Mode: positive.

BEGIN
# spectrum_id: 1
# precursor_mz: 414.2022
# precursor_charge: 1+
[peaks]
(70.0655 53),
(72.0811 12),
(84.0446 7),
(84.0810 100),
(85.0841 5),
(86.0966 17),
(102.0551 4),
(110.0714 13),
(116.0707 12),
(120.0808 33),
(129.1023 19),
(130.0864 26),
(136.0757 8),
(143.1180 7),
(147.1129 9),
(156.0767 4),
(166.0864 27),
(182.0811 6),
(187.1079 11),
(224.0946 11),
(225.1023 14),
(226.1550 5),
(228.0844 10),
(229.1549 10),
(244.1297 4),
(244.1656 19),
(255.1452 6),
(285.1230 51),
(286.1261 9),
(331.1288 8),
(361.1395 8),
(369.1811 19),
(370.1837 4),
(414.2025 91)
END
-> Tentative formulas, best first: C22H28N3O5+ 0.57. If right, neutral C22H27N3O5, [M+H]+. Under C22H28N3O5+: fragment formulas: 369.1811 C21H25N2O4+, 331.1288 C17H19N2O5+, 285.1230 C16H17N2O3+, 244.1656 C11H22N3O3+, 244.1297 C10H18N3O4+, 229.1549 C11H21N2O3+, 226.1550 C11H20N3O2+, 225.1023 C14H13N2O+, 187.1079 C8H15N2O3+, 182.0811 C9H12NO3+, 166.0864 C9H12NO2+, 156.0767 C6H10N3O2+, 147.1129 C6H15N2O2+, 143.1180 C7H15N2O+, 136.0757 C8H10NO+, 129.1023 C6H13N2O+, 116.0707 C5H10NO2+, 110.0714 C5H8N3+, 102.0551 C4H8NO2+, 86.0966 C5H12N+, 84.0810 C5H10N+, 84.0446 C4H6NO+, 72.0811 C4H10N+, 70.0655 C4H8N+. Mass differences fit CH3NO to 369.1811. It comes off at 31 s.

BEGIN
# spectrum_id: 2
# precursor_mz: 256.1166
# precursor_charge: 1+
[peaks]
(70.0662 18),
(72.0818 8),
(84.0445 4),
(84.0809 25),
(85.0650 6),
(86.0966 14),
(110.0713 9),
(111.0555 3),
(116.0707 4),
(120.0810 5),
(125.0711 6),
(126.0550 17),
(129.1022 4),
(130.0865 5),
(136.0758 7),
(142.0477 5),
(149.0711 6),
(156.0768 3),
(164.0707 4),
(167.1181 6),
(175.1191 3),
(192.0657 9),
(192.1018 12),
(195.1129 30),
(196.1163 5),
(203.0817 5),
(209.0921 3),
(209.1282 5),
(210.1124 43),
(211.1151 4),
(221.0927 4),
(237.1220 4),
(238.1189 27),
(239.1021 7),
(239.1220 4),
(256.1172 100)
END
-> Tentative composition C12H18NO5+. A better scan would help confirm this. (p = 0.64). It comes off at 35 s.
Fragment ions: 70.0662 C4H8N+; 72.0818 C4H10N+; 84.0445 C4H6NO+; 84.0809 C5H10N+; 85.0650 C5H9O+; 86.0966 C5H12N+; 116.0707 C5H10NO2+; 126.0550 C6H8NO2+; 136.0758 C8H10NO+; 164.0707 C9H10NO2+ (loss of C3H8O3); 192.0657 C10H10NO3+ (loss of C2H8O2); 192.1018 C11H14NO2+ (loss of CH2O2 + H2O); 210.1124 C11H16NO3+ (loss of CH2O2); 256.1172 C12H18NO5+ precursor

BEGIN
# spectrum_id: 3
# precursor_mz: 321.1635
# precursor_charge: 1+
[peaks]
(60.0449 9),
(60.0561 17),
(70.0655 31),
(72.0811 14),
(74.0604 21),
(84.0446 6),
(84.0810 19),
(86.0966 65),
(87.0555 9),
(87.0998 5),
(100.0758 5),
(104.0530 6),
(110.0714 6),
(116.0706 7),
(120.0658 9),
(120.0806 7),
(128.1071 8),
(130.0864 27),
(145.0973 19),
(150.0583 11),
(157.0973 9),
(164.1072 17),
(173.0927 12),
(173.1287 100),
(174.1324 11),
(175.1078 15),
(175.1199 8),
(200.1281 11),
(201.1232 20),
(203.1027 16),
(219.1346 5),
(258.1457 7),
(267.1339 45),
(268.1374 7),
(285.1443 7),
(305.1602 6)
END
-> Tentative composition C13H25N2O7+. A better scan would help confirm this. (p = 0.72). It comes off at 32 s.
Fragment ions: 60.0449 C2H6NO+; 70.0655 C4H8N+; 72.0811 C4H10N+; 74.0604 C3H8NO+; 84.0446 C4H6NO+; 84.0810 C5H10N+; 86.0966 C5H12N+; 87.0555 C3H7N2O+; 100.0758 C5H10NO+; 116.0706 C5H10NO2+; 128.1071 C7H14NO+; 145.0973 C6H13N2O2+; 157.0973 C7H13N2O2+; 164.1072 C10H14NO+; 173.0927 C7H13N2O3+; 173.1287 C8H17N2O2+; 175.1078 C7H15N2O3+; 200.1281 C10H18NO3+; 201.1232 C9H17N2O3+; 203.1027 C8H15N2O4+; 219.1346 C9H19N2O4+; 267.1339 C13H19N2O4+ (loss of 3 H2O); 285.1443 C13H21N2O5+ (loss of 2 H2O)

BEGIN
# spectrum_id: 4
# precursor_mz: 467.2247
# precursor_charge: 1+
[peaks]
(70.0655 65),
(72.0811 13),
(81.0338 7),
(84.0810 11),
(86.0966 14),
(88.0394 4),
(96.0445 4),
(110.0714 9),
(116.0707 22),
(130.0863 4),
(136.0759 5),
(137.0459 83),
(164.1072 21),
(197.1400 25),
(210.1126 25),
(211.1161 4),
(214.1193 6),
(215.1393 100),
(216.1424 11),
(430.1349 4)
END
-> Small ions: 164.1072 C10H14NO+, 136.0759 C8H10NO+, 116.0707 C5H10NO2+, 86.0966 C5H12N+, 84.0810 C5H10N+, 81.0338 C5H5O+, 72.0811 C4H10N+, 70.0655 C4H8N+. It comes off at 28 s.

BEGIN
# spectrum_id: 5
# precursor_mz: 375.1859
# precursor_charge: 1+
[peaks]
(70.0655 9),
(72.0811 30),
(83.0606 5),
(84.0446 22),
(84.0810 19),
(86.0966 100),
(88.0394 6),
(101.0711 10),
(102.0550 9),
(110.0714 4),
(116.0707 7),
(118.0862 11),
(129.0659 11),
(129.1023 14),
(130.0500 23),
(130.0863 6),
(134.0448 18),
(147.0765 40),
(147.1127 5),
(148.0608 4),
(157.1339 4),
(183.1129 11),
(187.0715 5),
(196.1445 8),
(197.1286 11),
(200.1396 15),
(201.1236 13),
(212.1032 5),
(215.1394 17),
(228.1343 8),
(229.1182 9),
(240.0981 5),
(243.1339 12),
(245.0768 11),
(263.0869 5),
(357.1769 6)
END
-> [M+H]+ of C15H26N4O7; a weak lead is Leu-Asp-Gln, CC(C)CC(N)C(=O)NC(CC(=O)O)C(=O)NC(CCC(N)=O)C(=O)O or something close to it. Likely class: Polypeptides. (p = 0.52). It comes off at 28 s.
Fragment ions: 70.0655 C4H8N+; 72.0811 C4H10N+; 83.0606 C4H7N2+; 84.0446 C4H6NO+; 84.0810 C5H10N+; 86.0966 C5H12N+; 88.0394 C3H6NO2+; 101.0711 C4H9N2O+; 102.0550 C4H8NO2+; 110.0714 C5H8N3+; 116.0707 C5H10NO2+; 118.0862 C5H12NO2+; 129.0659 C5H9N2O2+; 129.1023 C6H13N2O+; 130.0500 C5H8NO3+; 134.0448 C4H8NO4+; 147.0765 C5H11N2O3+; 147.1127 C6H15N2O2+; 148.0608 C5H10NO4+; 157.1339 C8H17N2O+; 183.1129 C9H15N2O2+; 187.0715 C7H11N2O4+; 196.1445 C10H18N3O+; 197.1286 C10H17N2O2+; 200.1396 C9H18N3O2+; 201.1236 C9H17N2O3+; 212.1032 C9H14N3O3+; 215.1394 C10H19N2O3+; 228.1343 C10H18N3O3+; 229.1182 C10H17N2O4+; 240.0981 C10H14N3O4+; 243.1339 C11H19N2O4+; 245.0768 C9H13N2O6+; 263.0869 C9H15N2O7+; 357.1769 C15H25N4O6+ (loss of H2O)
Possible structures for C15H26N4O7 [M+H]+ (probability): Leu-Asp-Gln, CC(C)CC(N)C(=O)NC(CC(=O)O)C(=O)NC(CCC(N)=O)C(=O)O: 0.16; not listed: 0.84

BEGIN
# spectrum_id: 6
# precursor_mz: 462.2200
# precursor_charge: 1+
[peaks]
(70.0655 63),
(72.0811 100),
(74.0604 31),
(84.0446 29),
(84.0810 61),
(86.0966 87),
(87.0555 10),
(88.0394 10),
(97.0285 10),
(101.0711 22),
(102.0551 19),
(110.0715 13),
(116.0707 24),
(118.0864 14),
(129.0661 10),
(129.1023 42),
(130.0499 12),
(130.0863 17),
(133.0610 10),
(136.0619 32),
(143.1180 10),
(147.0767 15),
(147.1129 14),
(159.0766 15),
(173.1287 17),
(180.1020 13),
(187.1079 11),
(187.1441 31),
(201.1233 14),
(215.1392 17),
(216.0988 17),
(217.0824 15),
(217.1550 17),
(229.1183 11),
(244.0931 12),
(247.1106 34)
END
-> Tentative composition C18H32N5O9+. (p = 0.72). It comes off at 30 s.
Fragment ions: 70.0655 C4H8N+; 72.0811 C4H10N+; 74.0604 C3H8NO+; 84.0446 C4H6NO+; 84.0810 C5H10N+; 86.0966 C5H12N+; 87.0555 C3H7N2O+; 88.0394 C3H6NO2+; 97.0285 C5H5O2+; 101.0711 C4H9N2O+; 102.0551 C4H8NO2+; 110.0715 C5H8N3+; 116.0707 C5H10NO2+; 118.0864 C5H12NO2+; 129.0661 C5H9N2O2+; 129.1023 C6H13N2O+; 130.0499 C5H8NO3+; 133.0610 C4H9N2O3+; 136.0619 C5H6N5+; 143.1180 C7H15N2O+; 147.0767 C5H11N2O3+; 147.1129 C6H15N2O2+; 159.0766 C6H11N2O3+; 173.1287 C8H17N2O2+; 180.1020 C10H14NO2+; 187.1079 C8H15N2O3+; 187.1441 C9H19N2O2+; 201.1233 C9H17N2O3+; 215.1392 C10H19N2O3+; 216.0988 C8H14N3O4+; 217.0824 C8H13N2O5+; 217.1550 C10H21N2O3+; 229.1183 C10H17N2O4+; 244.0931 C9H14N3O5+

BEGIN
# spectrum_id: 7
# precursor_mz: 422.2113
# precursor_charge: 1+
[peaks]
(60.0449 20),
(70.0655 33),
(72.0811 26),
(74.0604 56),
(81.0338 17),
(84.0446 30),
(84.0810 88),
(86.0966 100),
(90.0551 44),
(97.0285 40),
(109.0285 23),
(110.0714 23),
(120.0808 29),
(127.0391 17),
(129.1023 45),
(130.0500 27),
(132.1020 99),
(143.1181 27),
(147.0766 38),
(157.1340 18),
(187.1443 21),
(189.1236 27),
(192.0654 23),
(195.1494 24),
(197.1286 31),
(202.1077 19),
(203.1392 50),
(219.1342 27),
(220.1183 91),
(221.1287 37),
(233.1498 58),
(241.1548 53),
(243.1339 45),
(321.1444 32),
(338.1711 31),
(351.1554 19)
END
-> Small ions: 157.1340 C8H17N2O+, 147.0766 C5H11N2O3+, 143.1181 C7H15N2O+, 130.0500 C5H8NO3+, 127.0391 C6H7O3+, 97.0285 C5H5O2+, 90.0551 C3H8NO2+, 86.0966 C5H12N+, 84.0810 C5H10N+, 84.0446 C4H6NO+, 81.0338 C5H5O+, 74.0604 C3H8NO+, 72.0811 C4H10N+, 70.0655 C4H8N+, 60.0449 C2H6NO+. It comes off at 37 s.

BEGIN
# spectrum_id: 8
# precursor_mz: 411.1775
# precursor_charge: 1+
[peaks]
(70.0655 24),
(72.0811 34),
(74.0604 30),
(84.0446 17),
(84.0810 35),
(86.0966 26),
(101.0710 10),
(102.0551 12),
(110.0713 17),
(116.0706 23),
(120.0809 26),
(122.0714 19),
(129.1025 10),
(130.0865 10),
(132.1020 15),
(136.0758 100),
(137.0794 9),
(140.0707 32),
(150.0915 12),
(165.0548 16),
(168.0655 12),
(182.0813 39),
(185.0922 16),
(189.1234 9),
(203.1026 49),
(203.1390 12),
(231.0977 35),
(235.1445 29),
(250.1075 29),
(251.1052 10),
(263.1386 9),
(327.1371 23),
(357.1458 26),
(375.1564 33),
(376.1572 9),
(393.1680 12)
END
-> Tentative composition C19H27N2O8+. A better scan would help confirm this. (p = 0.70). It comes off at 39 s.
Fragment ions: 70.0655 C4H8N+; 72.0811 C4H10N+; 74.0604 C3H8NO+; 84.0446 C4H6NO+; 84.0810 C5H10N+; 86.0966 C5H12N+; 101.0710 C4H9N2O+; 102.0551 C4H8NO2+; 116.0706 C5H10NO2+; 129.1025 C6H13N2O+; 132.1020 C6H14NO2+; 136.0758 C8H10NO+; 140.0707 C7H10NO2+; 150.0915 C9H12NO+; 165.0548 C9H9O3+; 168.0655 C8H10NO3+; 182.0813 C9H12NO3+; 185.0922 C8H13N2O3+; 189.1234 C8H17N2O3+; 203.1026 C8H15N2O4+; 203.1390 C9H19N2O3+; 231.0977 C9H15N2O5+; 235.1445 C13H19N2O2+; 250.1075 C13H16NO4+; 263.1386 C14H19N2O3+; 357.1458 C19H21N2O5+ (loss of 3 H2O); 375.1564 C19H23N2O6+ (loss of 2 H2O); 393.1680 C19H25N2O7+ (loss of H2O)
Possible structures for C19H26N2O8 [M+H]+ (probability): O=C(O)C1CCCN1C(=O)C(Cc1ccc(O)cc1)NCC1(O)OCC(O)C1O (in silico): 0.11; not listed: 0.89

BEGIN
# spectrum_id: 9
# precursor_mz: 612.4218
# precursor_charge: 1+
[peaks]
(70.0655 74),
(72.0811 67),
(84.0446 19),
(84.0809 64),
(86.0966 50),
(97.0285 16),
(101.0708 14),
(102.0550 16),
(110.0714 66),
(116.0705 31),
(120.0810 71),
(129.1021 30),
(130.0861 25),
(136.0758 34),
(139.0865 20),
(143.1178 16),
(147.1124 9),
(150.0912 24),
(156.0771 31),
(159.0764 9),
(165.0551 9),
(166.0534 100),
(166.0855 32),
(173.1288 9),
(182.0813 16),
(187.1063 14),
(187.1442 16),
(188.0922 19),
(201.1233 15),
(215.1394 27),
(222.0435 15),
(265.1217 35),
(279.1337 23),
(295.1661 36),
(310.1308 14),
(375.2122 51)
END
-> Small ions: 159.0764 C6H11N2O3+, 147.1124 C6H15N2O2+, 136.0758 C8H10NO+, 116.0705 C5H10NO2+, 102.0550 C4H8NO2+, 101.0708 C4H9N2O+, 86.0966 C5H12N+, 84.0809 C5H10N+, 84.0446 C4H6NO+, 72.0811 C4H10N+, 70.0655 C4H8N+. It comes off at 33 s.

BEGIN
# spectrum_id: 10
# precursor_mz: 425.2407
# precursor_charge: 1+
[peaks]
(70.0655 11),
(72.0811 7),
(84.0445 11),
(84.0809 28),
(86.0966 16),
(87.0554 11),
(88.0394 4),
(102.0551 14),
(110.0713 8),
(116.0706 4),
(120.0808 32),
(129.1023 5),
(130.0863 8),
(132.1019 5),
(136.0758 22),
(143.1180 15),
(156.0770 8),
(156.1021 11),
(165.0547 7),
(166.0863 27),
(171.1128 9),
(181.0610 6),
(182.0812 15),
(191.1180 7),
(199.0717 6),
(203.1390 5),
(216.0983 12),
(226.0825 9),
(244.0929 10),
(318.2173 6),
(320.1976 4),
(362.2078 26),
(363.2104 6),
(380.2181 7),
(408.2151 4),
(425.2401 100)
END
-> Tentative formulas, best first: C20H33N4O6+ 0.30. Mass differences fit NH3 to 408.2151, CH3NO to 380.2181. Small ions: 156.1021 C8H14NO2+, 116.0706 C5H10NO2+, 110.0713 C5H8N3+, 102.0551 C4H8NO2+, 88.0394 C3H6NO2+, 87.0554 C3H7N2O+, 86.0966 C5H12N+, 84.0809 C5H10N+, 84.0445 C4H6NO+, 72.0811 C4H10N+, 70.0655 C4H8N+. It comes off at 34 s.

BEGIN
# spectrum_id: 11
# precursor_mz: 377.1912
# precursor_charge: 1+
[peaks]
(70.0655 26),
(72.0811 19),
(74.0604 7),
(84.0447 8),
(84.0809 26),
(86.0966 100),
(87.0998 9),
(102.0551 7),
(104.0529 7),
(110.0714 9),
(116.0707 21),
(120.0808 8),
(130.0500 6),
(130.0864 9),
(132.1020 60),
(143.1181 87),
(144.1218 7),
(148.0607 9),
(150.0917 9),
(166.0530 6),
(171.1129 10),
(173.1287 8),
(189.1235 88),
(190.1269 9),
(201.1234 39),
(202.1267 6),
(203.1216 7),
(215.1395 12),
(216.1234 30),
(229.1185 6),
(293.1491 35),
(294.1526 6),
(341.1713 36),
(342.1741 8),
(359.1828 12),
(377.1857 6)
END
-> Ion C16H29N2O8+, likely [M+H]+ of C16H28N2O8; structure open. (p = 0.88). It comes off at 38 s.
Fragment ions: 70.0655 C4H8N+; 72.0811 C4H10N+; 74.0604 C3H8NO+; 84.0447 C4H6NO+; 84.0809 C5H10N+; 86.0966 C5H12N+; 102.0551 C4H8NO2+; 116.0707 C5H10NO2+; 130.0500 C5H8NO3+; 132.1020 C6H14NO2+; 143.1181 C7H15N2O+; 148.0607 C5H10NO4+; 150.0917 C9H12NO+; 171.1129 C8H15N2O2+; 173.1287 C8H17N2O2+; 189.1235 C8H17N2O3+; 201.1234 C9H17N2O3+; 215.1395 C10H19N2O3+; 216.1234 C10H18NO4+; 229.1185 C10H17N2O4+; 293.1491 C15H21N2O4+ (loss of CH8O4); 341.1713 C16H25N2O6+ (loss of 2 H2O); 359.1828 C16H27N2O7+ (loss of H2O)

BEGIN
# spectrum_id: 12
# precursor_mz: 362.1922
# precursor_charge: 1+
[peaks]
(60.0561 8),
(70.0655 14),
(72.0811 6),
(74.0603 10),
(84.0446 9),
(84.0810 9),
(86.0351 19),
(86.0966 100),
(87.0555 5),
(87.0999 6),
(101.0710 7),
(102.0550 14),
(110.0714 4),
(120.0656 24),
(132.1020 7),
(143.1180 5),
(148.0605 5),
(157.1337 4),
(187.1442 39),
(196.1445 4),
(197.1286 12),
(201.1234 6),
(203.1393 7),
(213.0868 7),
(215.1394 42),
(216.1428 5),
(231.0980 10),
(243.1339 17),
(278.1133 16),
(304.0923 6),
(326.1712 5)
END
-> [M+H]+ of C15H27N3O7; a weak lead is Leu-Thr-Glu, CC(C)CC(N)C(=O)NC(C(=O)NC(CCC(=O)O)C(=O)O)C(C)O or something close to it. (p = 0.51). It comes off at 36 s.
Fragment ions: 70.0655 C4H8N+; 72.0811 C4H10N+; 74.0603 C3H8NO+; 84.0446 C4H6NO+; 84.0810 C5H10N+; 86.0966 C5H12N+; 87.0555 C3H7N2O+; 101.0710 C4H9N2O+; 102.0550 C4H8NO2+; 110.0714 C5H8N3+; 132.1020 C6H14NO2+; 143.1180 C7H15N2O+; 148.0605 C5H10NO4+; 157.1337 C8H17N2O+; 187.1442 C9H19N2O2+; 196.1445 C10H18N3O+; 197.1286 C10H17N2O2+; 201.1234 C9H17N2O3+; 203.1393 C9H19N2O3+; 213.0868 C9H13N2O4+; 215.1394 C10H19N2O3+; 231.0980 C9H15N2O5+; 243.1339 C11H19N2O4+; 278.1133 C13H16N3O4+ (loss of C2H12O3); 326.1712 C15H24N3O5+ (loss of 2 H2O)
Possible structures for C15H27N3O7 [M+H]+ (probability): Leu-Glu-Thr, CC(C)CC(N)C(=O)NC(CCC(=O)O)C(=O)NC(C(=O)O)C(C)O: 0.09; Ile-Glu-Thr, CCC(C)C(N)C(=O)NC(CCC(=O)O)C(=O)NC(C(=O)O)C(C)O: 0.05; Leu-Thr-Glu, CC(C)CC(N)C(=O)NC(C(=O)NC(CCC(=O)O)C(=O)O)C(C)O: 0.04; not listed: 0.82

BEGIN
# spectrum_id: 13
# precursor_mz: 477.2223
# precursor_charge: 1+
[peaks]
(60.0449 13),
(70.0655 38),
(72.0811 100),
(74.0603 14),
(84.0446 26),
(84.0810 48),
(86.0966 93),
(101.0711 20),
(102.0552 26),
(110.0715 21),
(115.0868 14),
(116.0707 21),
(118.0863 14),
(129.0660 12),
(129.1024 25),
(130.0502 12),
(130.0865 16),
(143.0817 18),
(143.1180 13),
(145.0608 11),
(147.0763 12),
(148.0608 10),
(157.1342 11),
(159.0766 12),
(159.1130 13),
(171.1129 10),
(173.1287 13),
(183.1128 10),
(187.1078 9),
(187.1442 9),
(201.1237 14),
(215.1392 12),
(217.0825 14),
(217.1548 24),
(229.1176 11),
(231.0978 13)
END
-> Tentative composition C22H34N2NaO8+. Another ion of the same compound would help confirm this. (p = 0.75). It comes off at 30 s.
Fragment ions: 60.0449 C2H6NO+; 70.0655 C4H8N+; 72.0811 C4H10N+; 74.0603 C3H8NO+; 84.0446 C4H6NO+; 84.0810 C5H10N+; 86.0966 C5H12N+; 101.0711 C4H9N2O+; 102.0552 C4H8NO2+; 115.0868 C5H11N2O+; 116.0707 C5H10NO2+; 118.0863 C5H12NO2+; 129.0660 C5H9N2O2+; 129.1024 C6H13N2O+; 130.0502 C5H8NO3+; 143.0817 C6H11N2O2+; 143.1180 C7H15N2O+; 145.0608 C5H9N2O3+; 147.0763 C5H11N2O3+; 148.0608 C5H10NO4+; 157.1342 C8H17N2O+; 159.0766 C6H11N2O3+; 159.1130 C7H15N2O2+; 171.1129 C8H15N2O2+; 173.1287 C8H17N2O2+; 183.1128 C9H15N2O2+; 187.1078 C8H15N2O3+; 187.1442 C9H19N2O2+; 201.1237 C9H17N2O3+; 215.1392 C10H19N2O3+; 217.1548 C10H21N2O3+; 229.1176 C10H17N2O4+; 231.0978 C9H15N2O5+

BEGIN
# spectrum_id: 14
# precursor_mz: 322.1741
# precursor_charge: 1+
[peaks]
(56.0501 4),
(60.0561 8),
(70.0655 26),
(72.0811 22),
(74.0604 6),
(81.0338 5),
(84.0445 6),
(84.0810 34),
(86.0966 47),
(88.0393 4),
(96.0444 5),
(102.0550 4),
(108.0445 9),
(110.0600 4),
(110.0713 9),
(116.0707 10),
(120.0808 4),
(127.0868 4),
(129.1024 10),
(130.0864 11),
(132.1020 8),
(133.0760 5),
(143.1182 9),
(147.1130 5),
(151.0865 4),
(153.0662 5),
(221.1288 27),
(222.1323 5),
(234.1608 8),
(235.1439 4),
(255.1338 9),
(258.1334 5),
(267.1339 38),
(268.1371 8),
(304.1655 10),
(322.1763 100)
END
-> Ion C16H24N3O4+, likely [M+H]+ of C16H23N3O4; structure open. (p = 0.73). It comes off at 39 s.
Fragment ions: 56.0501 C3H6N+; 70.0655 C4H8N+; 72.0811 C4H10N+; 74.0604 C3H8NO+; 81.0338 C5H5O+; 84.0445 C4H6NO+; 84.0810 C5H10N+; 86.0966 C5H12N+; 88.0393 C3H6NO2+; 96.0444 C5H6NO+; 102.0550 C4H8NO2+; 108.0445 C6H6NO+; 110.0600 C6H8NO+; 110.0713 C5H8N3+; 116.0707 C5H10NO2+; 127.0868 C6H11N2O+; 129.1024 C6H13N2O+; 132.1020 C6H14NO2+; 133.0760 C8H9N2+; 143.1182 C7H15N2O+; 147.1130 C6H15N2O2+; 151.0865 C8H11N2O+; 153.0662 C7H9N2O2+; 221.1288 C12H17N2O2+; 234.1608 C13H20N3O+ (loss of C3H4O3); 235.1439 C13H19N2O2+ (loss of C3H5NO2); 255.1338 C12H19N2O4+ (loss of C4H5N); 267.1339 C13H19N2O4+ (loss of C3H5N); 304.1655 C16H22N3O3+ (loss of H2O); 322.1763 C16H24N3O4+ precursor

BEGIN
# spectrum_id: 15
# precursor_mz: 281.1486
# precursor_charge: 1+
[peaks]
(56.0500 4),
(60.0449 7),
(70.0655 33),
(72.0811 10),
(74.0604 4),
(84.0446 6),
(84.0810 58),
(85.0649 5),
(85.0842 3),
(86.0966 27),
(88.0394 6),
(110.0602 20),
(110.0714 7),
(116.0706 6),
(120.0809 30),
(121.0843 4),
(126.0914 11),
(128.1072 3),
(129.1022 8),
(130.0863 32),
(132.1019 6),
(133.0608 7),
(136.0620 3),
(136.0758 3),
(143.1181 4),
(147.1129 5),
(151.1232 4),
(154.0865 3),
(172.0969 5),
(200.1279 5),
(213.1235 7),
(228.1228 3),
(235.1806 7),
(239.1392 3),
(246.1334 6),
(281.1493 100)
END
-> Tentative composition C14H21N2O4+. A better scan would help confirm this. (p = 0.78). It comes off at 28 s.
Fragment ions: 56.0500 C3H6N+; 60.0449 C2H6NO+; 70.0655 C4H8N+; 72.0811 C4H10N+; 74.0604 C3H8NO+; 84.0446 C4H6NO+; 84.0810 C5H10N+; 85.0649 C5H9O+; 86.0966 C5H12N+; 88.0394 C3H6NO2+; 110.0602 C6H8NO+; 116.0706 C5H10NO2+; 126.0914 C7H12NO+; 128.1072 C7H14NO+; 129.1022 C6H13N2O+; 132.1019 C6H14NO2+; 133.0608 C4H9N2O3+; 136.0758 C8H10NO+; 143.1181 C7H15N2O+; 147.1129 C6H15N2O2+; 151.1232 C9H15N2+; 154.0865 C8H12NO2+; 172.0969 C8H14NO3+; 200.1279 C10H18NO3+ (loss of C4H3NO); 213.1235 C10H17N2O3+ (loss of C4H4O); 228.1228 C11H18NO4+ (loss of C3H3N); 239.1392 C12H19N2O3+ (loss of C2H2O); 281.1493 C14H21N2O4+ precursor

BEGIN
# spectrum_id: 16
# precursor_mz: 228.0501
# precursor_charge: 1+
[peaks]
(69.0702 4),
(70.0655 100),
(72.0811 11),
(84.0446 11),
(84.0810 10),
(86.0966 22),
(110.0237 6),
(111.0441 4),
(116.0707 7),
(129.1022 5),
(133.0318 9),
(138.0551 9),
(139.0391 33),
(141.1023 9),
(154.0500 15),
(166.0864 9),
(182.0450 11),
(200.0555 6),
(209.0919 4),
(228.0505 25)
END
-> The ion is C9H10NO6+. It comes off at 37 s.

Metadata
Organism or sample type: Mus musculus
Acquired on: Q Exactive
Method: C18 UHPLC, Q Exactive, positive mode
Strain: C57BL/6N
Material: feces
Project: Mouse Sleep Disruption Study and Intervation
